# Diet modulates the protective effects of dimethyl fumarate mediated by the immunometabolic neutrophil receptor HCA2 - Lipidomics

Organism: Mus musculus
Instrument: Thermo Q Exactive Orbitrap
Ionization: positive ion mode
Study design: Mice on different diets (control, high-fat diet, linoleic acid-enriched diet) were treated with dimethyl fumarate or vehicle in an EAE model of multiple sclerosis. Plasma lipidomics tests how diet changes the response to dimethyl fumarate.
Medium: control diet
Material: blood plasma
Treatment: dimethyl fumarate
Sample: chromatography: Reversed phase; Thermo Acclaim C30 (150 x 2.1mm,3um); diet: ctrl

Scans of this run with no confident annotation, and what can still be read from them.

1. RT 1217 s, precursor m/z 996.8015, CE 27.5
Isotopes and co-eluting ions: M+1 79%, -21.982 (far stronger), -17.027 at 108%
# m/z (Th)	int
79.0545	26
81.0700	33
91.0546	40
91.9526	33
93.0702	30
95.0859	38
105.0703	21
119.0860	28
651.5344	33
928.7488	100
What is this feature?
Ion formula probably C65H106NO6+.

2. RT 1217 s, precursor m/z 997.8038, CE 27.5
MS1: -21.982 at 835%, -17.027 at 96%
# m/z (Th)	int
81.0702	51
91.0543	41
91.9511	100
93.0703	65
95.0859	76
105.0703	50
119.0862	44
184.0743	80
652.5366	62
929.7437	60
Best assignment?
Losses from the precursor: C5H8 to 929.7437. Fragments with one fitting formula: 95.0859 C7H11+, 93.0703 C7H9+, 81.0702 C6H9+. No confident formula. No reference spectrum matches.

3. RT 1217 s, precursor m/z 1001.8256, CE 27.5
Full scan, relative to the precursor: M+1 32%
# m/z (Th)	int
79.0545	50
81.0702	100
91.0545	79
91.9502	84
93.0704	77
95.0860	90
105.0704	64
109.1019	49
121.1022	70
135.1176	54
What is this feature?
Ion formula probably C64H109N2O6+. Another ion of the same compound would help confirm this.

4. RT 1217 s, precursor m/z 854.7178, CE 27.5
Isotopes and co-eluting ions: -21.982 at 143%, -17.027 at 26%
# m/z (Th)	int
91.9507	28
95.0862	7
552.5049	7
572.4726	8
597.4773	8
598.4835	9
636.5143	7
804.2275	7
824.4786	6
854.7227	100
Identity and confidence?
Composition C52H97NNaO6+; not identified further. Another ion of the same compound would help confirm this.

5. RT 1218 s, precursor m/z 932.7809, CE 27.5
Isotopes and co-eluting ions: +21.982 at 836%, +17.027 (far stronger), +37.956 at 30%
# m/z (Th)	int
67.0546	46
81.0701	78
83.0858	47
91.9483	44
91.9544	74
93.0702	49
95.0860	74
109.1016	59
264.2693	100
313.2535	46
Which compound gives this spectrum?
Fragments with one fitting formula: 109.1016 C8H13+, 95.0860 C7H11+, 81.0701 C6H9+. No confident formula. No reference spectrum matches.

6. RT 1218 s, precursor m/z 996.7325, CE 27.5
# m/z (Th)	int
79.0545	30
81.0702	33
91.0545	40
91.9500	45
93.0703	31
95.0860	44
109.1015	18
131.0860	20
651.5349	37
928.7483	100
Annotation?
Fragments with one fitting formula: 95.0860 C7H11+, 91.0545 C7H7+, 81.0702 C6H9+. Possible markers: 91.0545 (benzyl or tropylium). No confident formula. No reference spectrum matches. The spectrum may be mixed.

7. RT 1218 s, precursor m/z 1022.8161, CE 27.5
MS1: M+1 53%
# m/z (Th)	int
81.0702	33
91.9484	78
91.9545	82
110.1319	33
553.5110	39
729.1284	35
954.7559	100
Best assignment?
Losses from the precursor: C5H8 to 954.7559. Ion formula probably C67H108NO6+. This scan alone may not settle the call. Some main peaks are unassigned, so the spectrum may be mixed.

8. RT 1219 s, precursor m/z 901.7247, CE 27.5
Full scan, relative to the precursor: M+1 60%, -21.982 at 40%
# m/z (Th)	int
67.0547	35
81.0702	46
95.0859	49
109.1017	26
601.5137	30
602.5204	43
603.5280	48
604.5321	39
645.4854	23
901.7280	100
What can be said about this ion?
Ion formula probably C57H98NaO6+.

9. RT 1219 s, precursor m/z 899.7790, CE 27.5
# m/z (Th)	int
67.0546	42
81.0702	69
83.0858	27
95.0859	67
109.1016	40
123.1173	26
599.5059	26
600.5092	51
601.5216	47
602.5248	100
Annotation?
Fragments with one fitting formula: 95.0859 C7H11+, 81.0702 C6H9+, 67.0546 C5H7+. No confident formula. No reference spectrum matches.

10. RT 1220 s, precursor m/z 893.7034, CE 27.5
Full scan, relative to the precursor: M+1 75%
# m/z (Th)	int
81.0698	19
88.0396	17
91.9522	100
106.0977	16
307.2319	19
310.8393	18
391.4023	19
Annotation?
Fragments with one fitting formula: 106.0977 C3H12N3O+, 88.0396 C3H6NO2+, 81.0698 C6H9+. No confident formula. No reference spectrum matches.

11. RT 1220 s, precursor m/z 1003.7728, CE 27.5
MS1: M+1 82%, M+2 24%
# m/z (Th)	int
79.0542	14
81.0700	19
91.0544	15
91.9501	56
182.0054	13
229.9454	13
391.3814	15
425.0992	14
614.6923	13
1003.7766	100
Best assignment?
Composition C65H104NaO6+; not identified further. Another ion of the same compound would help confirm this.

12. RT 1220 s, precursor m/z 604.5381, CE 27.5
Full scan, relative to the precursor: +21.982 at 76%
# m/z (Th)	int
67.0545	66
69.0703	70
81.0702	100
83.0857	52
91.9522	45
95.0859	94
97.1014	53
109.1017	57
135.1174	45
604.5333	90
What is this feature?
Ion formula probably C39H71O4+.

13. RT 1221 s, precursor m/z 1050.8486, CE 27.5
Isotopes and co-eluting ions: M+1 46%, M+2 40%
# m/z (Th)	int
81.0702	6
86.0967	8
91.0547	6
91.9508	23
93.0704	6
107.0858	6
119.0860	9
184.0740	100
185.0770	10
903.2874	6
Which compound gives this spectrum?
Fragments with one fitting formula: 119.0860 C9H11+, 107.0858 C8H11+, 86.0967 C5H12N+. No confident formula. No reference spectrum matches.

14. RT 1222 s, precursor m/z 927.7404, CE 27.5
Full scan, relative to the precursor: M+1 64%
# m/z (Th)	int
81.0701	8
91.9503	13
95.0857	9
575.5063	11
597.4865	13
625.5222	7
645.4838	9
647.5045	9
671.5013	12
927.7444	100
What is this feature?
Composition C59H100NaO6+; not identified further. Class: Glycerolipids.

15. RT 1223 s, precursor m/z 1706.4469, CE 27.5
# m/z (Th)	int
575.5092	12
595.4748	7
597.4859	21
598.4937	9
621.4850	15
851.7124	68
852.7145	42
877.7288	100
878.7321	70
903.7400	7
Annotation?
Ion formula probably C110H193O12+. Another ion of the same compound would help confirm this. Some main peaks are unassigned, so the spectrum may be mixed.
